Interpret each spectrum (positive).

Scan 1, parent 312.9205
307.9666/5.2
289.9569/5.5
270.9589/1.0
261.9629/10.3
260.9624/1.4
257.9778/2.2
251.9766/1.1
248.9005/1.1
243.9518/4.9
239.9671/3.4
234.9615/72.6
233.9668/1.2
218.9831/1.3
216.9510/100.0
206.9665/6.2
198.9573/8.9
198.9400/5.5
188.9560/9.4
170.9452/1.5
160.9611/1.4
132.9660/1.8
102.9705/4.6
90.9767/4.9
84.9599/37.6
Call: Likely inorganic or metal-containing ion. Retention time: 0.6 min.

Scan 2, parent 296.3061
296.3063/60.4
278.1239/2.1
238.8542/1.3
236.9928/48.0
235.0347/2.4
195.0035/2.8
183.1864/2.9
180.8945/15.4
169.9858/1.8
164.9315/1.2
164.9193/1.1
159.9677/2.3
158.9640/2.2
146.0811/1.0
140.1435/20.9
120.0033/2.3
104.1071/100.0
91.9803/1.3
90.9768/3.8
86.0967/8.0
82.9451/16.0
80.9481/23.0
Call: Low-mass fragments fit 140.1435 C9H18N+, 86.0967 C5H12N+. No formula scored well. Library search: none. Retention time: 0.6 min.

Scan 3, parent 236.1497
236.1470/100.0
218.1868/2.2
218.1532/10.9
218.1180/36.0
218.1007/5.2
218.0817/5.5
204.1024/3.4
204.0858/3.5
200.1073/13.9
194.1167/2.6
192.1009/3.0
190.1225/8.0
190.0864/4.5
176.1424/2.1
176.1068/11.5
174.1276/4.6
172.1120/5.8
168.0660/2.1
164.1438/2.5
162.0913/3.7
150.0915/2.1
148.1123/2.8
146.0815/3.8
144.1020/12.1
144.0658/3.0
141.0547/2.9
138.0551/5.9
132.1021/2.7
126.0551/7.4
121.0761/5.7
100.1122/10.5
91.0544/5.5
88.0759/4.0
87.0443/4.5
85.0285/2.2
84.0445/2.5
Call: Low-mass fragments fit 146.0815 C6H12NO3+, 144.1020 C7H14NO2+, 132.1021 C6H14NO2+, 121.0761 C7H9N2+, 100.1122 C6H14N+, 88.0759 C4H10NO+, 87.0443 C4H7O2+. No formula scored well. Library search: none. Retention time: 0.7 min.

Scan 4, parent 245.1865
245.1869/100.0 C12H25N2O3+ (precursor)
230.0900/16.6
227.1759/10.4 C12H23N2O2+
227.1195/1.7
227.1030/1.7
227.0824/8.3
217.1349/1.3
210.1489/4.6 C12H20NO2+
209.1651/22.9 C12H21N2O+
209.0927/5.0
203.1025/7.4
199.1084/2.6
186.1002/22.3
185.0921/3.1
182.1547/1.3
151.0870/1.8
150.0788/1.7
149.0964/1.3
144.0657/3.8
142.0323/2.0
140.0709/1.4
139.0869/1.6
137.0708/2.5
128.0708/1.7
117.1388/7.5 C6H17N2+
111.0442/3.4
110.0601/1.6
101.0599/2.0
100.1122/97.9 C6H14N+
100.0759/4.3 C5H10NO+
99.0442/1.7
97.0285/1.5
93.0701/1.5
84.0445/1.2
83.0857/3.9
83.0495/1.3
Call: C12H25N2O3+; most likely C12H24N2O3 as [M+H]+. No structure assigned. Retention time: 0.7 min.

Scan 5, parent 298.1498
281.1404/56.2
281.1108/51.3
280.1557/42.2
280.0818/43.2
263.1285/43.0
253.1214/42.1
245.1008/27.2
245.0653/48.2
235.1338/25.2
234.0754/27.8
231.0509/40.6
227.0918/25.8 C11H15O5+
227.0550/30.2
213.0763/60.7 C10H13O5+
213.0382/26.0
199.0605/27.6 C9H11O5+
195.0653/30.0 C10H11O4+
185.0444/44.1 C8H9O5+
183.0655/26.0 C9H11O4+
171.0650/62.7 C8H11O4+
167.0709/28.0 C9H11O3+
167.0341/32.2 C8H7O4+
153.0548/38.4 C8H9O3+
139.0393/100.0 C7H7O3+
127.0395/92.4 C6H7O3+
125.0598/33.8 C7H9O2+
125.0234/52.6 C6H5O3+
117.0551/61.3 C5H9O3+
115.0390/25.4 C5H7O3+
111.0440/55.9 C6H7O2+
101.0598/27.2 C5H9O2+
99.0441/35.8 C5H7O2+
97.0651/29.6 C6H9O+
97.0284/50.9 C5H5O2+
87.0442/28.2 C4H7O2+
85.0287/31.8 C4H5O2+
Call: Tentative composition C11H24NO8+. This ion alone may not settle the call. Retention time: 0.8 min.

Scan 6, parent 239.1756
239.1754/100.0 C13H23N2O2+ (precursor)
222.1488/1.8
222.1125/0.8
222.0772/0.7
221.1314/1.9
221.0950/2.3
195.1245/1.5
194.0812/0.9
193.0985/0.9
179.1066/0.7
177.1131/2.5
166.0865/31.8 C9H12NO2+
151.0965/2.4
139.0389/1.8
133.0861/29.3
129.0548/1.3
123.1169/45.5 C9H15+
119.0857/0.7
111.0442/1.1
107.0704/0.8
100.0396/0.9
95.0859/1.3
89.0599/67.9
87.0442/1.8
81.0701/2.5
Call: C13H23N2O2+; most likely C13H22N2O2 as [M+H]+. No structure assigned. Retention time: 1.5 min.
Candidates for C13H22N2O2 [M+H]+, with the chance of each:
1-(2,2,6,6-tetramethylpiperidin-4-yl)pyrrolidine-2,5-dione, CC1(C)CC(N2C(=O)CCC2=O)CC(C)(C)N1, p=43%
1-(2,2,6,6-tetramethylpiperidin-4-yl)pyrrolidine-2,4-dione, CC1(C)CC(N2CC(=O)CC2=O)CC(C)(C)N1, p=21%
3-(2,2,6,6-tetramethylpiperidin-4-yl)pyrrolidine-2,5-dione, CC1(C)CC(C2CC(=O)NC2=O)CC(C)(C)N1, p=10%
something else, p=26%

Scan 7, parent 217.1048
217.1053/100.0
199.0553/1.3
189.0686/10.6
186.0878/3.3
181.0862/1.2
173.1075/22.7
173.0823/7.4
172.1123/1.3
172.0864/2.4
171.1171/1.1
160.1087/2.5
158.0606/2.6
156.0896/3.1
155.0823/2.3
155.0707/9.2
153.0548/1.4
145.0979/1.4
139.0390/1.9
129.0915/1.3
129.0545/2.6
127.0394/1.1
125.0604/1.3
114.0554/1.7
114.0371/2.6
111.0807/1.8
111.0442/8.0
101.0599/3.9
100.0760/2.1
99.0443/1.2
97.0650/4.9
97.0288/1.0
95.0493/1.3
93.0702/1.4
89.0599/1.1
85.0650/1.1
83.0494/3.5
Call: Low-mass fragments fit 160.1087 C6H14N3O2+, 100.0760 C5H10NO+, 93.0702 C7H9+. No formula scored well. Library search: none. Retention time: 1.8 min.

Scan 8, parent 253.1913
253.1918/100.0 C14H25N2O2+ (precursor)
236.1290/2.7
236.0918/11.6
235.1468/9.3
235.1099/19.5
235.0724/3.8
221.0926/7.7
217.1352/4.0
209.1284/2.7 C11H17N2O2+
208.0965/8.4
207.1145/8.7
203.0822/5.4
197.1171/2.6
194.0811/2.7
193.0992/5.0
192.1018/4.5
191.1547/2.7 C12H19N2+
190.0861/3.8
180.1021/35.4 C10H14NO2+
165.1027/3.5 C9H13N2O+
164.1072/5.0 C10H14NO+
162.0913/3.4
161.0966/2.6 C11H13O+
155.1068/2.8 C9H15O2+
150.0912/3.0 C9H12NO+
147.0806/3.7
138.0915/2.7 C8H12NO+
135.0809/3.0 C9H11O+
124.0757/3.9 C7H10NO+
123.1169/41.9 C9H15+
121.1013/2.6 C9H13+
114.0549/2.6 C5H8NO2+
105.0699/2.9 C8H9+
93.0698/2.9 C7H9+
89.0598/6.1
81.0701/4.6 C6H9+
Call: Tentative composition C14H25N2O2+. This ion alone may not settle the call. Retention time: 2.6 min.

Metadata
Source given for the study: Ocean Environmental Samples
Acquired on: Q Exactive
Study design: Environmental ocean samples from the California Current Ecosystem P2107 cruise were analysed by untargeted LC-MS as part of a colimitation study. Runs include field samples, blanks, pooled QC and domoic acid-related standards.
Method: Q Exactive
Data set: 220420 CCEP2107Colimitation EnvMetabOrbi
Keywords: Ocean
Accession: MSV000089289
